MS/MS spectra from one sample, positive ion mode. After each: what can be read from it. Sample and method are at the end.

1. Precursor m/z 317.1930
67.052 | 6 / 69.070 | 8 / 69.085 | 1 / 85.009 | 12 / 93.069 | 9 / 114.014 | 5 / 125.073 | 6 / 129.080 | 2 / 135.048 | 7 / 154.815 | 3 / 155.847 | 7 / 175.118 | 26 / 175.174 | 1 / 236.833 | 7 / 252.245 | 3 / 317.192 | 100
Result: Low-mass fragments fit 93.069 C7H9+, 69.070 C5H9+. No formula scored well. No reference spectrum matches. Eluted at 12.5 min.

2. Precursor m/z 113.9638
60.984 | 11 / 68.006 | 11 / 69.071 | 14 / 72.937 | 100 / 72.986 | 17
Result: Reads as inorganic or metal-containing ion. Eluted at 12.5 min.

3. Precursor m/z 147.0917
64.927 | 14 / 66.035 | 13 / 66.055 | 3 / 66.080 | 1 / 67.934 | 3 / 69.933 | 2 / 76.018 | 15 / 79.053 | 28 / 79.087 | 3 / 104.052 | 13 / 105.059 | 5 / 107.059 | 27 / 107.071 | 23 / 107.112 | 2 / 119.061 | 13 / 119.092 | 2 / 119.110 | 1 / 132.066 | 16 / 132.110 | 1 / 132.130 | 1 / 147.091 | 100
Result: Ion formula probably C9H11N2+. This scan alone may not settle the call. Eluted at 12.5 min.

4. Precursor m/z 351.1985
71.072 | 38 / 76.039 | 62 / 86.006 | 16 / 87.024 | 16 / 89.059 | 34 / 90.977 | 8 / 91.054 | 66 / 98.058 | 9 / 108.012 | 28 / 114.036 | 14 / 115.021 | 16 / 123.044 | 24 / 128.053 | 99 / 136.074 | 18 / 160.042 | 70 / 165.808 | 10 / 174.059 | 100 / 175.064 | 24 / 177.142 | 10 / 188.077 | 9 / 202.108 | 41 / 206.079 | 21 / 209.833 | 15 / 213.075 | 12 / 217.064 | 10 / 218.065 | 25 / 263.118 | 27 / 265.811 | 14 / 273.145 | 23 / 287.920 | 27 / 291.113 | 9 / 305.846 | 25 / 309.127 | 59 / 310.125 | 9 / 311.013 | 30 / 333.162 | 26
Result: Low-mass fragments fit 91.054 C7H7+, 89.059 C4H9O2+, 76.039 C2H6NO2+. Often a marker: 91.054 (benzyl or tropylium), 89.059 (polyethylene glycol unit); isomers are possible. No formula scored well. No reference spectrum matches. Eluted at 12.5 min.

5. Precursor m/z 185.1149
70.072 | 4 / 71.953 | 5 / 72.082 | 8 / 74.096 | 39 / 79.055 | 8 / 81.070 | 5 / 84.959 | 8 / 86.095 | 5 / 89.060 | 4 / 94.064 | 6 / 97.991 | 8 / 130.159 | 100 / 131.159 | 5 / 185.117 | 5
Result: Ion formula probably C8H18NaO3+. Another ion of the same compound would help confirm this. Some main peaks are unassigned, so the spectrum may be mixed. Eluted at 12.6 min.

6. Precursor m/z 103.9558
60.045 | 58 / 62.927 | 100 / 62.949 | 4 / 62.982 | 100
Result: Reads as inorganic or metal-containing ion. This scan alone may not settle the call. Eluted at 12.6 min.

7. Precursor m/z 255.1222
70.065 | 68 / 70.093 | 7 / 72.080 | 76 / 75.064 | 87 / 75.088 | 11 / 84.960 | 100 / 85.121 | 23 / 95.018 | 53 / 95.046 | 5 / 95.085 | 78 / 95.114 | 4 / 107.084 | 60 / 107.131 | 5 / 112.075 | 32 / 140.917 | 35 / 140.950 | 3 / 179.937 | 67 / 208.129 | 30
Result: Low-mass fragments fit 95.085 C7H11+, 72.080 C4H10N+, 70.065 C4H8N+. Often a marker: 70.065 (proline immonium); isomers are possible. No formula scored well. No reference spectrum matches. Eluted at 12.6 min.

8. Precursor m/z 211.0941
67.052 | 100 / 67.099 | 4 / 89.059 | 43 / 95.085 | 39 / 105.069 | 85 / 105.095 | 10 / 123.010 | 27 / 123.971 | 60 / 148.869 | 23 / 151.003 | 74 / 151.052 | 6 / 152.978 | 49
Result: Ion formula probably C9H16NaO4+. Eluted at 12.6 min.
Structure candidates for C9H16O4 [M+Na]+, most likely first: 0.32 Diethyl glutarate, CCOC(=O)CCCC(=O)OCC | 0.68 other
Annotated peaks: m/z 89.059 C4H9O2+ | m/z 95.085 C7H11+ | m/z 105.069 C8H9+

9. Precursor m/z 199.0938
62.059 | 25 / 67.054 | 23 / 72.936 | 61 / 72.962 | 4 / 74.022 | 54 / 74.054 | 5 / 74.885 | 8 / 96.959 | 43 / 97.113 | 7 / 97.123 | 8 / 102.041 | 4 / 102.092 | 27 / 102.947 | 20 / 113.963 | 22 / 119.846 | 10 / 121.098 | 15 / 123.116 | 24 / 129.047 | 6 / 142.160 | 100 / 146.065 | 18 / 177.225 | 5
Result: Low-mass fragments fit 123.116 C9H15+, 62.059 C2H8NO+. No formula scored well. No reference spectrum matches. Eluted at 12.6 min.

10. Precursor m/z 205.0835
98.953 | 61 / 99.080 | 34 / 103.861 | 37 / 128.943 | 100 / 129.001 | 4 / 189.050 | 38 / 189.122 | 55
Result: Ion formula probably C10H14NaO3+. This scan alone may not settle the call. Some main peaks are unassigned, so the spectrum may be mixed. Eluted at 12.6 min.

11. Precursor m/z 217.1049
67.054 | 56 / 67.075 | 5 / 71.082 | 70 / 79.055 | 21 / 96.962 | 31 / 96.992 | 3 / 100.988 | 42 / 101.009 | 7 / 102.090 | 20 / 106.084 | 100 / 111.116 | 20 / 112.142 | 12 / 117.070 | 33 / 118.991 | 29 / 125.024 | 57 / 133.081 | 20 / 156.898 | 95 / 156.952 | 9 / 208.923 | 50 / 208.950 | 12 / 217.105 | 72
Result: Low-mass fragments fit 117.070 C9H9+, 79.055 C6H7+, 67.054 C5H7+. No formula scored well. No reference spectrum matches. Eluted at 12.7 min.

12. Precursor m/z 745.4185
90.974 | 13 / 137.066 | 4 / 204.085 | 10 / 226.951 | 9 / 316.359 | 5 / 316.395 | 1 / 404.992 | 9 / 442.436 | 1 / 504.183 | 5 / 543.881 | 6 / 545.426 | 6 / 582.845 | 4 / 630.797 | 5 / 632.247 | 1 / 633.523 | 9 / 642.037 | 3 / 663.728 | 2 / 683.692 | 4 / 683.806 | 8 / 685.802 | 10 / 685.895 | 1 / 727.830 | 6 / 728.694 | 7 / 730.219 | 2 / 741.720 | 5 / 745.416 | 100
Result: Composition C32H66NaO17+; not identified further. Another ion of the same compound would help confirm this. Eluted at 12.7 min.

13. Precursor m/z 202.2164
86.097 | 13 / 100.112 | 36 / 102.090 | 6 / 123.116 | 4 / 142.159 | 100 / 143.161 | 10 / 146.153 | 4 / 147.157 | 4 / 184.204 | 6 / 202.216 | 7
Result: Ion formula probably C12H28NO+. The call may need more than this one scan. Eluted at 12.7 min.
Annotated peaks: m/z 100.112 C6H14N+ | m/z 102.090 C5H12NO+ | m/z 142.159 C9H20N+ | m/z 202.216 C12H28NO+ precursor

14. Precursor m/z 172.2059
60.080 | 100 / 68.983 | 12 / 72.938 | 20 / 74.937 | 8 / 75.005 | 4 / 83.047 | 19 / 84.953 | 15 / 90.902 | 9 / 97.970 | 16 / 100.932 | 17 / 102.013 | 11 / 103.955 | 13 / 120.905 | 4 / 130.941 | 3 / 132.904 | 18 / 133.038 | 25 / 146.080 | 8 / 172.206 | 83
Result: C11H26N+; most likely C11H25N as [M+H]+. No structure assigned. Eluted at 12.7 min.

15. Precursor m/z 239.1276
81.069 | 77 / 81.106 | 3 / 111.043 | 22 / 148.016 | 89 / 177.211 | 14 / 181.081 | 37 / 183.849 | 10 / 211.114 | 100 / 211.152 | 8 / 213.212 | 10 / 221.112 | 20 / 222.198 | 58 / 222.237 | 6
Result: Ion formula probably C13H19O4+. The call may need more than this one scan. Some main peaks are unassigned, so the spectrum may be mixed. Eluted at 12.8 min.

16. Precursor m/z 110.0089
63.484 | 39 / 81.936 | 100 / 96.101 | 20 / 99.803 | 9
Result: Reads as inorganic or metal-containing ion. This scan alone may not settle the call. Eluted at 12.8 min.

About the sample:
Species: Homo sapiens
MS platform: 6540 Q-TOF LC/MS
Preparation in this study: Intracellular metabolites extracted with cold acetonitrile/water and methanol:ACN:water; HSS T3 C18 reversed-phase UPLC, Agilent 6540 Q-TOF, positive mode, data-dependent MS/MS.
This injection: material: MAIT cells (CD161+ TCR Va7.2+), intracellular extract; treatment: anti-CD3/CD28 antibodies; time: 16 h
Dataset: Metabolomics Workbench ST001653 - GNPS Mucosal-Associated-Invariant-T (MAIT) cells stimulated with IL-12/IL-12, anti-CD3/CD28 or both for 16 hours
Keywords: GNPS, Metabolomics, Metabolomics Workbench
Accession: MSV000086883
